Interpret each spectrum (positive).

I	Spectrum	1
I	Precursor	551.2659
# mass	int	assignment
551.265	100	C33H35N4O4+ precursor
522.227	29
523.230	13
463.215	5	C29H27N4O2+ (loss of C4H8O2)
479.278	4	C31H35N4O+ (loss of C2O3)
524.233	4
521.251	4	C32H33N4O3+ (loss of CH2O)
494.235	3	C32H32NO4+ (loss of CH3N3)
524.276	3
450.241	3
493.192	2	C29H25N4O4+ (loss of C4H10)
480.279	2
492.253	2
449.197	2	C28H25N4O2+ (loss of C5H10O2)
493.246	2	C32H33N2O3+ (loss of CH2N2O)
464.210	2
507.202	2	C30H27N4O4+ (loss of C3H8)
479.207	2	C29H27N4O3+ (loss of C4H8O)
451.249	2	C29H31N4O+ (loss of C4H4O3)
495.238	1
533.256	1	C33H33N4O3+ (loss of H2O)
-> Likely formula C33H34N4O4 ([M+H]+, ion C33H35N4O4+). Likely class: Tetrapyrroles and derivatives. Confidence 0.74. It comes off at 8.9 min.
Chance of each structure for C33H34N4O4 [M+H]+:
  CCCC1=C(C)c2cc3nc(cc4[nH]c(cc5[nH]c6c(c1n2)C(=O)OC(=O)c6c5C)C(CC)C4C)C(C(C)=O)=C3C (0.20)
  CCC1=C(C)C2=NC1=CC1=NC3=C(C(=O)OC(=O)C3=C1C)C1=NC(=CC3=NC(=C2)C(CC)=C3C)C(C)C1CCCO (in silico) (0.05)
  not listed (0.75)

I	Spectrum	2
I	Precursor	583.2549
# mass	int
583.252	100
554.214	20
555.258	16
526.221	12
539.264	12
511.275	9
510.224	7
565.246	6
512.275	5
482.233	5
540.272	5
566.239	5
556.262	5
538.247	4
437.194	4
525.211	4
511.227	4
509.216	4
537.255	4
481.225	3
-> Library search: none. Tentative formulas, best first: C33H35N4O6+, score 0.18; C31H40N2O7P+, score 0.16. Neutral losses: H2O to 565.246, CO to 555.258, CO2 to 539.264, C6H10O4 to 437.194. It comes off at 8.3 min.

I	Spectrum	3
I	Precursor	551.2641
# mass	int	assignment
551.264	100	C33H35N4O4+ precursor
523.270	76	C32H35N4O3+ (loss of CO)
525.284	31
524.275	20
535.272	18
495.276	16	C31H35N4O2+ (loss of C2O2)
522.255	12
465.230	10	C29H29N4O2+ (loss of C4H6O2)
507.237	10	C31H31N4O3+ (loss of C2H4O)
450.242	9
449.236	8	C29H29N4O+ (loss of C4H6O3)
435.212	8
548.383	7
466.243	7	C31H32NO3+ (loss of C2H3N3O)
505.228	6	C31H29N4O3+ (loss of C2H6O)
-> Tentative composition C33H35N4O4+. Likely class: Tetrapyrroles and derivatives. This scan alone may not settle the call. Confidence 0.73. It comes off at 8.6 min.
Chance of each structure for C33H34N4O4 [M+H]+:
  CCCC1=C(C)c2cc3nc(cc4[nH]c(cc5[nH]c6c(c1n2)C(=O)OC(=O)c6c5C)C(CC)C4C)C(C(C)=O)=C3C (0.12)
  CCC1=C(C)C2=NC1=CC1=NC3=C(C(=O)OC(=O)C3=C1C)C1=NC(=CC3=NC(=C2)C(CC)=C3C)C(C)C1CCCO (in silico) (0.03)
  not listed (0.85)

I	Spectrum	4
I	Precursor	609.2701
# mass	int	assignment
609.271	100	C35H37N4O6+ precursor
591.258	20	C35H35N4O5+ (loss of H2O)
531.241	16	C33H31N4O3+ (loss of C2H6O3)
560.238	12
559.230	10	C34H31N4O4+ (loss of CH6O2)
592.263	9
503.242	8
549.254	8	C33H33N4O4+ (loss of C2H4O2)
550.256	8
532.243	8
551.261	8	C33H35N4O4+ (loss of C2H2O2)
475.213	6
515.246	5
477.228	5	C30H29N4O2+ (loss of C5H8O4)
521.251	4	C32H33N4O3+ (loss of C3H4O3)
577.239	4
533.259	4
486.207	4
487.208	4
-> Tentative composition C35H37N4O6+. Likely class: Tetrapyrroles and derivatives. Confidence 0.56. It comes off at 9.8 min.
Chance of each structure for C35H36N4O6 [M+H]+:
  CCC1(C)C(=O)c2cc3[nH]c4c(c5nc(cc6[nH]c(cc1n2)c(C=CC(=O)O)c6C)C(C)C5CCC(=O)OC)CC(=O)c4c3C (0.10)
  CCC1(C)C(=O)c2cc3[nH]c(cc4nc(c5c6[nH]c(cc1n2)c(C)c6C(=O)C5)C(CCC(=O)OC)C4C)c(C)c3C=CC(=O)O (0.05)
  not listed (0.85)

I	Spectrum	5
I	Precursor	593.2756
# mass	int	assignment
593.276	100	C32H42NaO9+ precursor
533.254	13
534.263	11
489.269	6	C31H37O5+ (loss of CH5NaO4)
476.255	5
-> Tentative composition C32H42NaO9+. This scan alone may not settle the call. Confidence 0.81. It comes off at 10.2 min.

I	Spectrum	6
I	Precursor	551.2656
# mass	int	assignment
551.266	100	C33H35N4O4+ precursor
522.226	28
523.231	12
479.280	5	C31H35N4O+ (loss of C2O3)
524.241	3
521.252	2	C32H33N4O3+ (loss of CH2O)
494.232	2	C32H32NO4+ (loss of CH3N3)
463.213	2	C29H27N4O2+ (loss of C4H8O2)
479.211	2	C29H27N4O3+ (loss of C4H8O)
464.217	2	C31H30NO3+ (loss of C2H5N3O)
480.284	2
492.251	2
533.254	1	C33H33N4O3+ (loss of H2O)
450.239	1
449.196	1	C28H25N4O2+ (loss of C5H10O2)
509.254	1	C31H33N4O3+ (loss of C2H2O)
-> Likely formula C33H34N4O4 ([M+H]+, ion C33H35N4O4+). Likely class: Tetrapyrroles and derivatives. Confidence 0.75. It comes off at 8.8 min.
Chance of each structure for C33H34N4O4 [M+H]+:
  CCCC1=C(C)c2cc3nc(cc4[nH]c(cc5[nH]c6c(c1n2)C(=O)OC(=O)c6c5C)C(CC)C4C)C(C(C)=O)=C3C (0.20)
  CCC1=C(C)C2=NC1=CC1=NC3=C(C(=O)OC(=O)C3=C1C)C1=NC(=CC3=NC(=C2)C(CC)=C3C)C(C)C1CCCO (in silico) (0.05)
  not listed (0.75)

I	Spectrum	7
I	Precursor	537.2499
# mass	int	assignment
537.249	100	C32H33N4O4+ precursor
464.221	31	C31H30NO3+ (loss of CH3N3O)
465.223	11
509.256	7	C31H33N4O3+ (loss of CO)
519.241	5	C32H31N4O3+ (loss of H2O)
440.220	4	C29H30NO3+ (loss of C3H3N3O)
408.232	3
510.254	3
466.226	3
481.259	3	C30H33N4O2+ (loss of C2O2)
478.237	3
522.228	2
449.224	2	C30H29N2O2+ (loss of C2H4N2O2)
491.242	2	C31H31N4O2+ (loss of CH2O2)
477.231	2	C30H29N4O2+ (loss of C2H4O2)
450.236	2
436.225	2
393.207	2
435.187	2
463.233	2
409.239	2
520.244	1
-> Likely formula C32H32N4O4 ([M+H]+, ion C32H33N4O4+). Likely class: Tetrapyrroles and derivatives. Confidence 0.80. It comes off at 9.4 min.
Chance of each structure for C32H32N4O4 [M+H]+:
  C=Cc1c(C)c2cc3nc(cc4[nH]c(cc5nc(cc1[nH]2)C(C)=C5CC)c(C)c4C(=O)O)C(CCC(=O)O)=C3C (0.10)
  CCC1=C(C)C2=CC3=NC(=CC4=NC(=CC5=NC(=CC1=N2)C(C)=C5)C(C)=C4CCC(=O)O)C(CCC(=O)O)=C3C (0.06)
  not listed (0.84)

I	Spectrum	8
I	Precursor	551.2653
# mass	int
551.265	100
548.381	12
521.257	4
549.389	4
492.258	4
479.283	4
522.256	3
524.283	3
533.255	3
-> Tentative composition C33H35N4O4+. This scan alone may not settle the call. It comes off at 8.5 min.

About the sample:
Study organism: Homo sapiens
Instrument: maXis
Preparation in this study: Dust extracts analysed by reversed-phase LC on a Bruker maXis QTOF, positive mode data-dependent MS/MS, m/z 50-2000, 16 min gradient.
Project: Mattress Dust
Tags: asthma
Accession: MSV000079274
